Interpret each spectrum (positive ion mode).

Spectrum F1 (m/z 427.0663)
[301.0338, 1.00] = C15H9O7+|[257.0445, 0.55] = C14H9O5+|[283.0233, 0.30]|[302.0371, 0.09]|[427.0710, 0.05] = C21H15O10+ precursor
Annotation?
Likely 4,5,7-triacetyloxy-9,10-dioxoanthracene-2-carboxylic acid, CC(=O)Oc1cc(OC(C)=O)c2c(c1)C(=O)c1cc(C(=O)O)cc(OC(C)=O)c1C2=O (C21H14O10, [M+H]+). RT 132 s.
Structure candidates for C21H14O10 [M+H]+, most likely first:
4,5,7-triacetyloxy-9,10-dioxoanthracene-2-carboxylic acid, CC(=O)Oc1cc(OC(C)=O)c2c(c1)C(=O)c1cc(C(=O)O)cc(OC(C)=O)c1C2=O: 72%
not listed: 28%

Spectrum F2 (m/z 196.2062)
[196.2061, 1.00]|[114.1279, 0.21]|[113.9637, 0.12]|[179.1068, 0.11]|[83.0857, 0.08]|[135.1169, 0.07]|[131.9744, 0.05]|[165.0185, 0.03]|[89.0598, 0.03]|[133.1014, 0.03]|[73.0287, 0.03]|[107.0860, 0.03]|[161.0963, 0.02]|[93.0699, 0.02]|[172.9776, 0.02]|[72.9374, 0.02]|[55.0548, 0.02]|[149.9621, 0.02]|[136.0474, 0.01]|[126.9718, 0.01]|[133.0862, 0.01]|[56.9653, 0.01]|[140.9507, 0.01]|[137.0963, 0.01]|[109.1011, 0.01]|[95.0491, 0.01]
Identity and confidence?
Likely N,N-Dicyclohexylmethylamine, CN(C1CCCCC1)C1CCCCC1 (C13H25N, [M+H]+). RT 134 s.

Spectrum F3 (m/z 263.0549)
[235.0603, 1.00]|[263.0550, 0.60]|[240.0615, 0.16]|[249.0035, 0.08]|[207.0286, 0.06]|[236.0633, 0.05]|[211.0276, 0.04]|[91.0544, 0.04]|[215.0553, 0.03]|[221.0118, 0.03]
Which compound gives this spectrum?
Losses from the precursor: CO to 235.0603. Candidate ion formulas, none certain: C13H11O6+ (score 0.93, explains 55%). Top candidate: [M+H]+ of C13H10O6. If C13H11O6+: fragments: 235.0603 C12H11O5+, 207.0286 C10H7O5+, 91.0544 C7H7+. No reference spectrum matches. RT 136 s.

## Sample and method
Source given for the study: environmental samples
MS platform: Q Exactive
Preparation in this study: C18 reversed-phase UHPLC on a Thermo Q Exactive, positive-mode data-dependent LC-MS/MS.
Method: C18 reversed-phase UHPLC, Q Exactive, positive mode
Dataset: EMP 500 Metabolomics
Repository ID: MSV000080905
